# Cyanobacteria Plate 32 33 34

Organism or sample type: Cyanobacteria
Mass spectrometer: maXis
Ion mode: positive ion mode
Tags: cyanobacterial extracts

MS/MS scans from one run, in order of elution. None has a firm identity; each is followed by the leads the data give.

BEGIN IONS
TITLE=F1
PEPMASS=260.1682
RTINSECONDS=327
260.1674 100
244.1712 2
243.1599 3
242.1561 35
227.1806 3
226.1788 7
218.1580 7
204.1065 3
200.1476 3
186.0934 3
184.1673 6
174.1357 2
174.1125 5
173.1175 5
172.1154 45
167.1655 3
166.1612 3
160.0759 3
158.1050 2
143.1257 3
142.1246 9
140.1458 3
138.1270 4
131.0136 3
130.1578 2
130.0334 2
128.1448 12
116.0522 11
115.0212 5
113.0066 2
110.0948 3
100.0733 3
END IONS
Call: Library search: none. Candidate ion formulas, none certain: C13H26NO2S+ (48% of fragment height). If right, neutral C13H25NO2S, [M+H]+. Under C13H26NO2S+: assigned ions: 242.1561 C13H24NOS+, 226.1788 C13H24NO2+, 218.1580 C11H24NOS+, 204.1065 C9H18NO2S+, 200.1476 C11H22NS+, 186.0934 C9H16NOS+, 172.1154 C9H18NS+, 138.1270 C9H16N+, 116.0522 C5H10NS+, 115.0212 C5H7OS+, 113.0066 C5H5OS+. Precursor loses H2O to 242.1561, H2S to 226.1788, C2H2O to 218.1580.

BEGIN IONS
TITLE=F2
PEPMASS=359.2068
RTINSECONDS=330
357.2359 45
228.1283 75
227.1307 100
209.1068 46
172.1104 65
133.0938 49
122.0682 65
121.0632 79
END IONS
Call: Ion formula probably C18H31O7+. Possibly formed in the source. Some main peaks are unassigned, so the spectrum may be mixed.

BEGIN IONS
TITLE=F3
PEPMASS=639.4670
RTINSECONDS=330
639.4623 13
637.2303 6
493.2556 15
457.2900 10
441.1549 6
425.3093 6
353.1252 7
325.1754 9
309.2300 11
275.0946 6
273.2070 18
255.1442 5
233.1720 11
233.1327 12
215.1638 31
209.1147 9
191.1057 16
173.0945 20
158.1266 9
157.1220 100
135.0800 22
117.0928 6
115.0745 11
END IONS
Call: Ion C33H67O11+, likely [M+H]+ of C33H66O11; structure open. This scan alone may not settle the call.
Annotated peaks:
- m/z 639.4623 precursor
- m/z 425.3093 C21H45O8+
- m/z 273.2070 C15H29O4+
- m/z 255.1442 C10H23O7+
- m/z 233.1327 C18H17+
- m/z 215.1638 C12H23O3+
- m/z 191.1057 C12H15O2+
- m/z 157.1220 C9H17O2+
- m/z 115.0745 C6H11O2+

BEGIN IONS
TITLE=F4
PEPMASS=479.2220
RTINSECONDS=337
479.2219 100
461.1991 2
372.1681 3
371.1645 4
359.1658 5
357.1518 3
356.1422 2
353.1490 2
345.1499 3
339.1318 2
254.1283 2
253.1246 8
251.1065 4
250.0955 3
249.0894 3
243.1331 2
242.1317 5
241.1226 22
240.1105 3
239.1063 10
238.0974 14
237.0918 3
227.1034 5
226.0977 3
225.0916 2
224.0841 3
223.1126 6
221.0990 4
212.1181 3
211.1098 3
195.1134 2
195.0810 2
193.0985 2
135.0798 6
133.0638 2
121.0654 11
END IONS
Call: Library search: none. Candidate ion formulas, none certain: C24H35N2O6S+ (100% of fragment height). Low-mass fragments fit 121.0654 C8H9O+.

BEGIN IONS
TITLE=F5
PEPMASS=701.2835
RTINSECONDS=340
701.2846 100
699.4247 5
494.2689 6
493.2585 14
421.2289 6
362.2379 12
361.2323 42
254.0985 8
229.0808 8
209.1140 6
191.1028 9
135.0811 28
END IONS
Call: Ion C39H47ClNaO8+, likely [M+Na]+ of C39H47ClO8; structure open. Another ion of the same compound would help confirm this.
Annotated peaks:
- m/z 701.2846 precursor
- m/z 361.2323 C20H34NaO4+
- m/z 209.1140 C10H18NaO3+
- m/z 191.1028 C10H16NaO2+

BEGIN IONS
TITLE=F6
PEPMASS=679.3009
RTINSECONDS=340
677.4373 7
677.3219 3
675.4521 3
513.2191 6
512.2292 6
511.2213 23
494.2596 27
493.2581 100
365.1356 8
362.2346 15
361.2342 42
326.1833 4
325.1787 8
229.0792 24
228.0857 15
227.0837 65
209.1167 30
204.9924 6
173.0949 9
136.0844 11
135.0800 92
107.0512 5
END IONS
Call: Ion C39H48ClO8+, likely [M+H]+ of C39H47ClO8; structure open.
Annotated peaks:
- m/z 513.2191 C33H34ClO3+
- m/z 511.2213 C30H36ClO5+
- m/z 365.1356 C16H26ClO7+
- m/z 229.0792 C15H14Cl+
- m/z 227.0837 C12H16ClO2+
- m/z 209.1167 C12H17O3+
- m/z 173.0949 C12H13O+
Candidates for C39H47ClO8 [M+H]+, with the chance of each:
- CC(C)(c1ccc(OCC(O)CO)cc1)c1ccc(OCC(O)COc2ccc(C(C)(C)c3ccc(OCC(O)CCl)cc3)cc2)cc1 (in silico): 0.22
- something else: 0.78

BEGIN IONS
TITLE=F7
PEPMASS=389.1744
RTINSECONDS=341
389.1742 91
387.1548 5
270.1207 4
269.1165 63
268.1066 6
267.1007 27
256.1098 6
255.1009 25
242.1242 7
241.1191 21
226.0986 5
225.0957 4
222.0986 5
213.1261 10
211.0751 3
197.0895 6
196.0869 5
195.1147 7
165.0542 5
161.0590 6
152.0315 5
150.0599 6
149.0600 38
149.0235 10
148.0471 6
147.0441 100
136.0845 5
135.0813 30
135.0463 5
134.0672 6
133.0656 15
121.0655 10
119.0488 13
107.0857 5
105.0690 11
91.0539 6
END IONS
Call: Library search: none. Candidate ion formulas, none certain: C17H29N2O6S+ (94% of fragment height). Low-mass fragments fit 121.0655 C8H9O+, 91.0539 C7H7+.

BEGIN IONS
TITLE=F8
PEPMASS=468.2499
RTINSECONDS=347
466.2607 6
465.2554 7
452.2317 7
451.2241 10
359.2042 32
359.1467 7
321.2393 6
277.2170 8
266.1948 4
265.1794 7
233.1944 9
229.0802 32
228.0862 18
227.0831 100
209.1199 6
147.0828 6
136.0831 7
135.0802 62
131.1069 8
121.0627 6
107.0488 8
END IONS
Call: Ion C25H39ClNO5+, likely [M+NH4]+ of C25H35ClO5; structure open. Likely class: Benzene and substituted derivatives. Another ion of the same compound would help confirm this.
Annotated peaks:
- m/z 451.2241 C25H36ClO5+ (NH3 lost)
- m/z 277.2170 C18H29O2+
- m/z 266.1948 C12H28NO5+
- m/z 265.1794 C16H25O3+
- m/z 227.0831 C12H16ClO2+
- m/z 131.1069 C7H15O2+
- m/z 107.0488 C7H7O+
